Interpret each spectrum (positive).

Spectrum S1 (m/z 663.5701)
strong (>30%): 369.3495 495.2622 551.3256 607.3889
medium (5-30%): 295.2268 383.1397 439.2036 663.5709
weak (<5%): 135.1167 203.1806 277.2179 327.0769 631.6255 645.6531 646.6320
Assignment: Best ion formula, uncertain: C45H75O3+. This spectrum alone may not be enough to confirm it. It comes off at 9.8 min.

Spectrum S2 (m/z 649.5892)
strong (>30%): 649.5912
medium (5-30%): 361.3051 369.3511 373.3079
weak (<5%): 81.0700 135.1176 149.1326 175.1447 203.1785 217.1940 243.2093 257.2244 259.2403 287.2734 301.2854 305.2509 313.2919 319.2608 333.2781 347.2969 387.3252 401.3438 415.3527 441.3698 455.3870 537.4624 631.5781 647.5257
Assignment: Tentatively the lipid CE 18:2 (C45H76O2, [M+H]+). It comes off at 10.6 min.
Annotated peaks: 81.0700: C6H9+; 203.1785: C15H23+; 243.2093: C18H27+; 369.3511: C27H45+; 373.3079: C25H41O2+; 441.3698: C30H49O2+; 631.5781: C45H75O+; 649.5912: C45H77O2+ (precursor)

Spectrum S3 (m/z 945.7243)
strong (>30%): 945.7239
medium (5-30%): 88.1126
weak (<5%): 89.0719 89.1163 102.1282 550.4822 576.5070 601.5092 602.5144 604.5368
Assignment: Best ion formula, uncertain: C59H102KO6+. This ion alone may not settle the call. It comes off at 10.3 min.

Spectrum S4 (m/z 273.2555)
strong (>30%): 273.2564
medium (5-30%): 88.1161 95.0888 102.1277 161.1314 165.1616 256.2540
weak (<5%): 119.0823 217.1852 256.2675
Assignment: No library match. Formula: undetermined. Fragments with one fitting formula: 161.1314 C12H17+, 102.1277 C6H16N+. It comes off at 10.9 min.

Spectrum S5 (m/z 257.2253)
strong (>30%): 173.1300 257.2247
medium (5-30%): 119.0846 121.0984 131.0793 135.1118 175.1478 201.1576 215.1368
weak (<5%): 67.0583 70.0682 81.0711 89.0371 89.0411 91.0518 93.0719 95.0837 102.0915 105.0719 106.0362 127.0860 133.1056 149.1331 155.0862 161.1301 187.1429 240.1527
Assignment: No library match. Formula: undetermined. Fragments with one fitting formula: 119.0846 C9H11+. It comes off at 10.9 min.

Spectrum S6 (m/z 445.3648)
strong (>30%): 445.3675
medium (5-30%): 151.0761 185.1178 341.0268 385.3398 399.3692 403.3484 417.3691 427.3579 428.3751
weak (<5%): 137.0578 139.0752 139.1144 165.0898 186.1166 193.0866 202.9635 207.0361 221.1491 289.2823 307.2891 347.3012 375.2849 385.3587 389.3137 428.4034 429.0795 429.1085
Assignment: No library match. Formula: undetermined. Mass differences fit CO to 417.3691. Fragments with one fitting formula: 151.0761 C9H11O2+. It comes off at 11.4 min.

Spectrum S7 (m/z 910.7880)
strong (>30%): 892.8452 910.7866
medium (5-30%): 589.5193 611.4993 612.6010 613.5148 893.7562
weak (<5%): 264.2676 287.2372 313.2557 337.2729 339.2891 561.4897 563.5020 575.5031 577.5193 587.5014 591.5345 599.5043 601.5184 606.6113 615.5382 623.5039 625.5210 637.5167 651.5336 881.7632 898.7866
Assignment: The ion is C58H104NO6+. It comes off at 10.2 min.
Annotated peaks: 264.2676: C18H34N+; 563.5020: C36H67O4+; 575.5031: C37H67O4+; 577.5193: C37H69O4+; 587.5014: C38H67O4+; 589.5193: C38H69O4+; 599.5043: C39H67O4+; 601.5184: C39H69O4+; 611.4993: C40H67O4+; 613.5148: C40H69O4+; 623.5039: C41H67O4+; 625.5210: C41H69O4+; 637.5167: C42H69O4+; 651.5336: C43H71O4+; 893.7562: C58H101O6+; 910.7866: C58H104NO6+ (precursor)

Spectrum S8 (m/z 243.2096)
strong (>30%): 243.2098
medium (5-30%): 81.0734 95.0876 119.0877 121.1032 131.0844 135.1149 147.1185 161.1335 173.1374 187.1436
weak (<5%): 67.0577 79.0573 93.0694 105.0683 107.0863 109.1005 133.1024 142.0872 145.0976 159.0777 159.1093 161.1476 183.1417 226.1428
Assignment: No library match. Formula: undetermined. Fragments with one fitting formula: 109.1005 C8H13+, 107.0863 C8H11+, 93.0694 C7H9+. It comes off at 10.9 min.

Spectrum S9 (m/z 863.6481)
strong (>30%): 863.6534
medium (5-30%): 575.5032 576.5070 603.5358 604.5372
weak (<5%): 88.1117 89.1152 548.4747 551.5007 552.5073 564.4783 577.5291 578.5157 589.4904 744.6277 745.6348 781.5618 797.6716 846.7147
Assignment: Best ion formula, uncertain: C53H92KO6+. It comes off at 9.8 min.
Annotated peaks: 575.5032: C37H67O4+; 578.5157: C39H71K+•; 603.5358: C39H71O4+; 604.5372: C41H73K+•; 863.6534: C53H92KO6+ (precursor)

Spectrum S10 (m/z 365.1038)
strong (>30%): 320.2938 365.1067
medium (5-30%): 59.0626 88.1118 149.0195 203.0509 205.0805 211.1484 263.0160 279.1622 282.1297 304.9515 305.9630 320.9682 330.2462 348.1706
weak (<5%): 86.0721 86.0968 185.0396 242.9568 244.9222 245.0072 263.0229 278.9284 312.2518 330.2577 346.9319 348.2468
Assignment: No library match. Formula: undetermined. Mass differences fit C6H10O5 to 203.0509. Fragments with one fitting formula: 88.1118 C5H14N+. It comes off at 11.5 min.

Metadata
Study design: Tibialis anterior muscle from wild type mice and mdx/mTR mice, a model of muscular dystrophy, was profiled by metabolomics and shotgun lipidomics. The two genotype groups (6 mice each) are compared.
Sample: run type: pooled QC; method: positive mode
Study: Metabolomics Workbench ST000753 - GNPS - Comparison of the metabolome and lipidome of wild type and mdx/mTR mice
